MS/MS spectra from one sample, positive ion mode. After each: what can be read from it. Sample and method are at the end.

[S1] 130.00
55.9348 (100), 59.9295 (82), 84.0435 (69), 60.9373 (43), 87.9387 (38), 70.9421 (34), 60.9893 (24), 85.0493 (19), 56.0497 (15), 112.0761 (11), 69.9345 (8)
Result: Likely inorganic or metal-containing ion. (p = 0.80). Retention time: 300 s.

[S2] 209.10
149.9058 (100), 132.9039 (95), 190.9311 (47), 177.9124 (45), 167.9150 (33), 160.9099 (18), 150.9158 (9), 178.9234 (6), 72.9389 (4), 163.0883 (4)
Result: Likely inorganic or metal-containing ion. (p = 0.80). Retention time: 300 s.

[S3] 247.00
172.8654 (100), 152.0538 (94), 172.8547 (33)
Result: Likely inorganic or metal-containing ion. This scan alone may not settle the call. (p = 0.78). Retention time: 300 s.

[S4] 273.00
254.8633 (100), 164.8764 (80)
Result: Likely inorganic or metal-containing ion. This scan alone may not settle the call. (p = 0.78). Retention time: 300 s.

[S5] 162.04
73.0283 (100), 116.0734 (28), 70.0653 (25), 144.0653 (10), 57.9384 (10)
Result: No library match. Formula: undetermined. Retention time: 301 s.

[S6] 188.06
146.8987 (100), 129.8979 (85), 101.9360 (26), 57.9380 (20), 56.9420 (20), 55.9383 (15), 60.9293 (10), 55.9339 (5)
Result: Likely inorganic or metal-containing ion. (p = 0.80). Retention time: 301 s.

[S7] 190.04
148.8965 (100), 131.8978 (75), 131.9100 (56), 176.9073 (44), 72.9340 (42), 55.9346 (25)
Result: Likely inorganic or metal-containing ion. This scan alone may not settle the call. (p = 0.78). Retention time: 301 s.

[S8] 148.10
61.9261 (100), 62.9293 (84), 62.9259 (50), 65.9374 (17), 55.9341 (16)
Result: Likely inorganic or metal-containing ion. This scan alone may not settle the call. (p = 0.78). Retention time: 301 s.

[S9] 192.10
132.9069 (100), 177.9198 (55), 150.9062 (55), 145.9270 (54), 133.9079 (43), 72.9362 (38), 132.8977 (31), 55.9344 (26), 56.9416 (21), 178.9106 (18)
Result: Likely inorganic or metal-containing ion. (p = 0.80). Retention time: 301 s.

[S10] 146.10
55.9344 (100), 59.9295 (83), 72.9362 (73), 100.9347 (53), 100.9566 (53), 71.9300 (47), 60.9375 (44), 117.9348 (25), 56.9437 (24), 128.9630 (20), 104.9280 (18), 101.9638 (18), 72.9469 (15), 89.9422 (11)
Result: Likely inorganic or metal-containing ion. (p = 0.80). Retention time: 302 s.

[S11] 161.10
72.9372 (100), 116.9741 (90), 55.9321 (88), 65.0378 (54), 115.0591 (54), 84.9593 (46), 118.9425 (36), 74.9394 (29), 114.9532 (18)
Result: Likely inorganic or metal-containing ion. This scan alone may not settle the call. (p = 0.78). Retention time: 302 s.

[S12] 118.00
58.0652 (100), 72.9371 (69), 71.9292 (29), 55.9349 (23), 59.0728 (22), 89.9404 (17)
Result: Likely inorganic or metal-containing ion. (p = 0.80). Retention time: 302 s.

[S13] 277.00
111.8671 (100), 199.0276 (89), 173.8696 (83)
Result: Likely inorganic or metal-containing ion. This scan alone may not settle the call. (p = 0.78). Retention time: 302 s.

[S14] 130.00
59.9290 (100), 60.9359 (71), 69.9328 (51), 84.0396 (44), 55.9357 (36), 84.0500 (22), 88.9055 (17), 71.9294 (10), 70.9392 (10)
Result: Likely inorganic or metal-containing ion. (p = 0.80). Retention time: 302 s.

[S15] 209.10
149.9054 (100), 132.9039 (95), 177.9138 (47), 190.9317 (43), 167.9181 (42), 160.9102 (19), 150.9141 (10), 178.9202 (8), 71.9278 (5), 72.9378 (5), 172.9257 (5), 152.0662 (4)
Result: Likely inorganic or metal-containing ion. (p = 0.80). Retention time: 303 s.

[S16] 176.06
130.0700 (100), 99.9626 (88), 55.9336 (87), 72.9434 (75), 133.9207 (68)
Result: Likely inorganic or metal-containing ion. This scan alone may not settle the call. (p = 0.78). Retention time: 303 s.

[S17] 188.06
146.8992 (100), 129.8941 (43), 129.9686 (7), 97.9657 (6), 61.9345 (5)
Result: Likely inorganic or metal-containing ion. (p = 0.80). Retention time: 303 s.

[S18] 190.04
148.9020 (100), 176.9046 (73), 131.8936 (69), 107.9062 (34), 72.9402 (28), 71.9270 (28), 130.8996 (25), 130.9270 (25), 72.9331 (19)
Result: Likely inorganic or metal-containing ion. (p = 0.80). Retention time: 304 s.

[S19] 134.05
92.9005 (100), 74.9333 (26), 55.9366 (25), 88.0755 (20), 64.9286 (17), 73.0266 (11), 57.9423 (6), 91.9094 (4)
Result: Likely inorganic or metal-containing ion. (p = 0.80). Retention time: 304 s.

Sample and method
Mass spectrometer: ABI Sciex 5600 TripleTOF
Run type: standard
Sample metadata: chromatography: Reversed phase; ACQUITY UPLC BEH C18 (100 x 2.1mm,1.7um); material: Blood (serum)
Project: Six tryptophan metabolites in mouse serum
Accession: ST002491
